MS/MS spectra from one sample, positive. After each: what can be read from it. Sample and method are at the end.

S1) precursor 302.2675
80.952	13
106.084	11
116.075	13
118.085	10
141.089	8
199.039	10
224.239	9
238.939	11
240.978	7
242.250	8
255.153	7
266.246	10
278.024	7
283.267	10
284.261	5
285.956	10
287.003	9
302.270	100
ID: Tentative composition C17H36NO3+. A better scan would help confirm this. Elutes at 432 s.

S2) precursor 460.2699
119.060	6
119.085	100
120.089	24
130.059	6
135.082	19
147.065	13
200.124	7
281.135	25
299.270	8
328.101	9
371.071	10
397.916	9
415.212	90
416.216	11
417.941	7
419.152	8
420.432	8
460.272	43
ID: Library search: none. Formula: undetermined. Mass differences fit C2H7N to 415.212. By mass alone: 135.082 C9H11O+. Elutes at 433 s.

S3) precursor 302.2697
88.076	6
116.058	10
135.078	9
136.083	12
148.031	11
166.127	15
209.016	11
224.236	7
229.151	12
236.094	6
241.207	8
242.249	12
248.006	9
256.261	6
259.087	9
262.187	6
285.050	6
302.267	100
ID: Tentative composition C17H36NO3+. A better scan would help confirm this. Elutes at 433 s.

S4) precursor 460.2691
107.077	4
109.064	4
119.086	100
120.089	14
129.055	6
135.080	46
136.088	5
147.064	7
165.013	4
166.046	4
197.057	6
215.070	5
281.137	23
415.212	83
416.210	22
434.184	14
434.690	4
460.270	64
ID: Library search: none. Formula: undetermined. Mass differences fit C2H7N to 415.212. By mass alone: 119.086 C9H11+. Elutes at 435 s.

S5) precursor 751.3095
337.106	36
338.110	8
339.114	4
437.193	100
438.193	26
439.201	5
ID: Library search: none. Tentative formulas, best first: C40H51N2O8S2+ 0.23. Elutes at 451 s.

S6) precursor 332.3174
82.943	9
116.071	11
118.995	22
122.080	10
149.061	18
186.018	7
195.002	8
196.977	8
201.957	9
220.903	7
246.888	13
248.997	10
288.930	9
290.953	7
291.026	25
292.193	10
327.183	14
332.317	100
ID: Tentative composition C19H42NO3+. A better scan would help confirm this. Elutes at 454 s.

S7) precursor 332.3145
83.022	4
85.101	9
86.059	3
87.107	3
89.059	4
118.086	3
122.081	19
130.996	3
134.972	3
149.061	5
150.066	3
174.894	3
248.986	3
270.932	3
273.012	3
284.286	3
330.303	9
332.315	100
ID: Tentative composition C19H42NO3+. A better scan would help confirm this. Elutes at 461 s.

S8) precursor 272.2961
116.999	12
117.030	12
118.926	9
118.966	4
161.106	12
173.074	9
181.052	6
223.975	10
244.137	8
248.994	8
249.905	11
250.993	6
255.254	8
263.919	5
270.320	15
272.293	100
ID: Tentative composition C17H38NO+. A better scan would help confirm this. Elutes at 461 s.

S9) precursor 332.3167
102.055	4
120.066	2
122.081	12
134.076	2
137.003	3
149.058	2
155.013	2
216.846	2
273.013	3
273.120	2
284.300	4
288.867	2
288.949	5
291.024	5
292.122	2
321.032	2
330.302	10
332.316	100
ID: Ion formula C19H42NO3+; adduct and structure open. A better scan would help confirm this. Elutes at 463 s.

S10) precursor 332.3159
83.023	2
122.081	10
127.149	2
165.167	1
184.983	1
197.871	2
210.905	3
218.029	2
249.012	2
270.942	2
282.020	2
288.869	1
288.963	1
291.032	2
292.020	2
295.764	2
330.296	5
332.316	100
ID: Ion formula C19H42NO3+; adduct and structure open. A better scan would help confirm this. Elutes at 464 s.

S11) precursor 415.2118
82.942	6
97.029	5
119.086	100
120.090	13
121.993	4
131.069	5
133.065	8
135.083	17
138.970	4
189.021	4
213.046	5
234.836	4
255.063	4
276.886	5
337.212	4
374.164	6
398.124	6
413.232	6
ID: Likely formula C24H30O6 ([M+H]+, ion C24H31O6+). Elutes at 469 s.
Fragment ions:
  97.029 C5H5O2+
  119.086 C9H11+
  131.069 C6H11O3+
  133.065 C9H9O+

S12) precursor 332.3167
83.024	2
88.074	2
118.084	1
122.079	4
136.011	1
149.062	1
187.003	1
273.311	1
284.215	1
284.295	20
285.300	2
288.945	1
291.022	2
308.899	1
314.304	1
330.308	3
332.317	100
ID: Tentative composition C19H42NO3+. A better scan would help confirm this. Elutes at 470 s.
Fragment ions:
  284.295 C18H38NO+ loss of CH4O2
  314.304 C19H40NO2+ loss of H2O
  332.317 C19H42NO3+ (precursor)

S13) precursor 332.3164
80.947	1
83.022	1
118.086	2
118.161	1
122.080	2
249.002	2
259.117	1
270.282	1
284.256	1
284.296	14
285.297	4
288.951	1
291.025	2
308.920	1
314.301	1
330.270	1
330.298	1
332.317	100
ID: Tentative composition C19H42NO3+. Elutes at 471 s.
Fragment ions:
  118.086 C5H12NO2+
  270.282 C17H36NO+ loss of C2H6O2
  284.296 C18H38NO+ loss of CH4O2
  332.317 C19H42NO3+ (precursor)

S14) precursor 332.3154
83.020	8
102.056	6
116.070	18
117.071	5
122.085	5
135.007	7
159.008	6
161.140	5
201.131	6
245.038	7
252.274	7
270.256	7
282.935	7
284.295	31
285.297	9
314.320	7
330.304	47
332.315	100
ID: Tentative composition C19H42NO3+. A better scan would help confirm this. Elutes at 475 s.

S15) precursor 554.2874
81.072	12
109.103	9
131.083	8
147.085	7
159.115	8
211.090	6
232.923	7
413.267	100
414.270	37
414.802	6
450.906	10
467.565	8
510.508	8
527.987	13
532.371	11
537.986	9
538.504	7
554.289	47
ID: Tentative composition C26H46NNaO8P+. Elutes at 491 s.
Fragment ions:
  109.103 C8H13+
  554.289 C26H46NNaO8P+ (precursor)

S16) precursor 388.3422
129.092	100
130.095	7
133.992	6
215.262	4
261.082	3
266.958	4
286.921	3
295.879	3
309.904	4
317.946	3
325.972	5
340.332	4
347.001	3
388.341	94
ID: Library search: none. Tentative formulas, best first: C22H46NO4+ 0.11. Elutes at 497 s.

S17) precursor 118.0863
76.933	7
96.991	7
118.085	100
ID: Tentative composition C5H12NO2+. Elutes at 511 s.

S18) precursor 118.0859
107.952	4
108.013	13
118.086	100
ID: Tentative composition C5H12NO2+. A better scan would help confirm this. Elutes at 514 s.

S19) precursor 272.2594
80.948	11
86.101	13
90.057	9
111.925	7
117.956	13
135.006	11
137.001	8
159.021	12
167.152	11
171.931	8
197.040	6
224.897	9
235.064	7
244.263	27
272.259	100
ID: Tentative composition C16H34NO2+. Elutes at 518 s.

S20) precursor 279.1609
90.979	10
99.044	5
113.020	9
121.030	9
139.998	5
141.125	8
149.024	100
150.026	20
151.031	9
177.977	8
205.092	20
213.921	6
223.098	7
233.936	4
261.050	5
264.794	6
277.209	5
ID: Likely formula C16H22O4 ([M+H]+, ion C16H23O4+). Class: Benzene and substituted derivatives. A better scan would help confirm this. Elutes at 523 s.
Fragment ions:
  99.044 C5H7O2+
  121.030 C7H5O2+
  149.024 C8H5O3+
  223.098 C12H15O4+ loss of C4H8

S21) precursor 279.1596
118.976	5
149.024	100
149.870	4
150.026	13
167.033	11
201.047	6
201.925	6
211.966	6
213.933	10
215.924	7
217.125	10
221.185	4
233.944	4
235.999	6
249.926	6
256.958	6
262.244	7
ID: Likely formula C16H22O4 ([M+H]+, ion C16H23O4+). Class: Benzene and substituted derivatives. Elutes at 524 s.
Fragment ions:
  149.024 C8H5O3+
  167.033 C8H7O4+

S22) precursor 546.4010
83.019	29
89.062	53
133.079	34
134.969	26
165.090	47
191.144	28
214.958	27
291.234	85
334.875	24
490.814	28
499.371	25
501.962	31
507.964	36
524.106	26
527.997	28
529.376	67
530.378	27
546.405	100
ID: Tentative composition C29H56NO8+. Some main peaks are unassigned, so the spectrum may be mixed. Elutes at 539 s.

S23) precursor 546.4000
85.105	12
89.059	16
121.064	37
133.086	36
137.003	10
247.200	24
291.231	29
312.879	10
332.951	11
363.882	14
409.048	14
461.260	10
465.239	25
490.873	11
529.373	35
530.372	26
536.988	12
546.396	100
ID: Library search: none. Tentative formulas, best first: C29H56NO8+ 0.50. Mass differences fit NH3 to 529.373. By mass alone: 89.059 C4H9O2+. Often a marker: 89.059 (polyethylene glycol unit); isomers are possible. Elutes at 541 s.

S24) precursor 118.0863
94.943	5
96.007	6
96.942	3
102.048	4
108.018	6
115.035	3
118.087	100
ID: Ion formula C5H12NO2+; adduct and structure open. Elutes at 544 s.

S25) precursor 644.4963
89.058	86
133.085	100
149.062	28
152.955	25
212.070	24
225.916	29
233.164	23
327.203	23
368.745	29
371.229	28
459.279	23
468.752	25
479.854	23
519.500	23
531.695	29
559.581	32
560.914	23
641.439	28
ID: Tentative composition C32H70NO11+. Some main peaks are unassigned, so the spectrum may be mixed. Elutes at 545 s.

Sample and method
Organism: Mus musculus
Acquired on: Bruker impact HD (Q-TOF)
Time: embryonic day 17.5
Material: urine
Dataset: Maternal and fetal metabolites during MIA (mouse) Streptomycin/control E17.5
